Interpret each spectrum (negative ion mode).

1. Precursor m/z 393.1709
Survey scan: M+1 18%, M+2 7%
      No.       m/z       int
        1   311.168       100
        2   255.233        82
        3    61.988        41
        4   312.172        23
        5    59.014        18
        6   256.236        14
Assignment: Ion formula probably C19H30NaO5S-. This ion alone may not settle the call. RT 12.2 min. Collision energy 30.

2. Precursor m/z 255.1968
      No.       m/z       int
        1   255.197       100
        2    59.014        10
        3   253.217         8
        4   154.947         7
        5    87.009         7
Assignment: Ion formula probably C15H27O3-. A better scan would help confirm this. Estimated probability 0.87. The spectrum may be mixed. RT 12.2 min. Collision energy 30.
Chance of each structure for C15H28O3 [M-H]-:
  0.15 CC1CCC(CCCC(C)(O)CC(=O)O)C1(C)C
  0.85 not listed
Peaks:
  59.014 C2H3O2-
  87.009 C3H3O3-
  255.197 C15H27O3- (precursor)

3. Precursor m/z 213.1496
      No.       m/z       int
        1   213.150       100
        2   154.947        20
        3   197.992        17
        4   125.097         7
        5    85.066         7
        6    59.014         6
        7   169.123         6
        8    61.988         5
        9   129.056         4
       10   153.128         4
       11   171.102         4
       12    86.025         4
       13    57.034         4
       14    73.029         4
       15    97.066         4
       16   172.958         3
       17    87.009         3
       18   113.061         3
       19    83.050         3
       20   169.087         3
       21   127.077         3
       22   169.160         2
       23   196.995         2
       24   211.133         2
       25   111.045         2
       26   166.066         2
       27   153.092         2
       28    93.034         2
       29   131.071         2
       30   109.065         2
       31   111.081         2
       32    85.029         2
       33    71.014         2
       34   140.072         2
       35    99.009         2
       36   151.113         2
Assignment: Ion formula probably C12H21O3-. Estimated probability 0.58. The spectrum may be mixed. RT 12.2 min. Collision energy 30.
Peaks:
  57.034 C3H5O-
  59.014 C2H3O2-
  71.014 C3H3O2-
  73.029 C3H5O2-
  83.050 C5H7O-
  85.029 C4H5O2-
  85.066 C5H9O-
  87.009 C3H3O3-
  93.034 C6H5O-
  97.066 C6H9O-
  99.009 C4H3O3-
  109.065 C7H9O-
  111.045 C6H7O2-
  111.081 C7H11O-
  113.061 C6H9O2-
  125.097 C8H13O- (loss of C4H8O2)
  127.077 C7H11O2- (loss of C5H10O)
  129.056 C6H9O3- (loss of C6H12)
  131.071 C6H11O3- (loss of C6H10)
  151.113 C10H15O- (loss of C2H6O2)
  153.092 C9H13O2- (loss of C3H8O)
  153.128 C10H17O- (loss of C2H4O2)
  169.087 C9H13O3- (loss of C3H8)
  169.123 C10H17O2- (loss of C2H4O)
  169.160 C11H21O- (loss of CO2)
  171.102 C9H15O3- (loss of C3H6)
  213.150 C12H21O3- (precursor)

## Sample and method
Source: Homo sapiens
Mass spectrometer: Thermo Q Exactive Orbitrap
Run details: material: blood serum; clinical group: healthy control; sample source: Blood serum; treatment: C
Study: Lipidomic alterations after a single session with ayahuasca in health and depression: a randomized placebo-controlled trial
